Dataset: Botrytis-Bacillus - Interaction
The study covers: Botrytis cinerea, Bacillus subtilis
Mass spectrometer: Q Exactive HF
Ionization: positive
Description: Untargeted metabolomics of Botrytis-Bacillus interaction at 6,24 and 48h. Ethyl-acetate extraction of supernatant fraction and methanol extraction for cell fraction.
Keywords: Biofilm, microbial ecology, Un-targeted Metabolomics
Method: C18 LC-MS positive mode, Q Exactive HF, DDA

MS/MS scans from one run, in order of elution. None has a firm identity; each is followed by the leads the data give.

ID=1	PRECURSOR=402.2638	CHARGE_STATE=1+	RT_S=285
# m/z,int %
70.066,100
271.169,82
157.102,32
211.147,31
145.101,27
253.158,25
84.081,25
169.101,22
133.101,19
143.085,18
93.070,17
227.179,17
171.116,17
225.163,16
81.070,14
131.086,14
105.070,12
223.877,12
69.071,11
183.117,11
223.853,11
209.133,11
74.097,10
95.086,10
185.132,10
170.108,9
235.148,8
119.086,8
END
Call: The ion is C24H36NO4+.
Chance of each structure: Etynodiol diacetate, C#CC1(OC(C)=O)CCC2C3CCC4=CC(OC(C)=O)CCC4C3CCC21C as [M+NH4]+ 0.27 | Aspochalasin J, CC1=CC2C=C(C)C(C)C3C(CC(C)C)NC(=O)C23OC(=O)C=CC(O)CCC1 as [M+H]+ 0.03 | Aspergillin PZ, CC1=CC2C3C(CC(=O)C24C(=O)NC(CC(C)C)C4C1C)C1OC3(C)CCC1O as [M+H]+ 0.03 | something else 0.67

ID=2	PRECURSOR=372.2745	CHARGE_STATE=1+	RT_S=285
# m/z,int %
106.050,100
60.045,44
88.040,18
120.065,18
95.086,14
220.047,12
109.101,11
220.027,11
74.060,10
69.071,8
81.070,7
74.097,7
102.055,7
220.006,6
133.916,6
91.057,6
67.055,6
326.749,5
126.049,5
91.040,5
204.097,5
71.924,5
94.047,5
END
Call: Tentative composition C20H38NO5+. A better scan would help confirm this.

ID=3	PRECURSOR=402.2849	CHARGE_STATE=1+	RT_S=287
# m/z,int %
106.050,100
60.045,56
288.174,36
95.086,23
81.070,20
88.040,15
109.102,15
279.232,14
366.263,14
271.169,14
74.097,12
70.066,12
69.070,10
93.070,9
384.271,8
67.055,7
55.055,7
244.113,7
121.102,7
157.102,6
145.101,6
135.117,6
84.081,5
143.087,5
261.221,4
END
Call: Ion C21H40NO6+, likely [M+H]+ of C21H39NO6; structure open.

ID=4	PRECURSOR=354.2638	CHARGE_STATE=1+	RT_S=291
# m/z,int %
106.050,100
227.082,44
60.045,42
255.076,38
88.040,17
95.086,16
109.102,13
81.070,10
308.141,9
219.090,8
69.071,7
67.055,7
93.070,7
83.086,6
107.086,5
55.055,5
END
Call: Tentatively the lipid FA 17:2 amide of serine (C20H35NO4, [M+H]+).

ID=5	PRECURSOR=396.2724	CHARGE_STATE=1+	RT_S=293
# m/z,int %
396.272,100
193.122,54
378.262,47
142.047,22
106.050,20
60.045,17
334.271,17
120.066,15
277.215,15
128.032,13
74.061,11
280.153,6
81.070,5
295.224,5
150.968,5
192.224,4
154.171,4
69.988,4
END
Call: Tentative composition C20H39NNaO5+.

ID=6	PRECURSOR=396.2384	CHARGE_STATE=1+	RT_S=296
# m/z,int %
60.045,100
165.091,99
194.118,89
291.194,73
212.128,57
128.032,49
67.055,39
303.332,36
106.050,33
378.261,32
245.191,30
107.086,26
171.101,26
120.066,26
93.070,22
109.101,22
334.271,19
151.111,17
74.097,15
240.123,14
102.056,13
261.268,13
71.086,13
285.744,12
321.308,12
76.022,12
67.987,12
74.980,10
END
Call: Tentative composition C21H34NO6+.
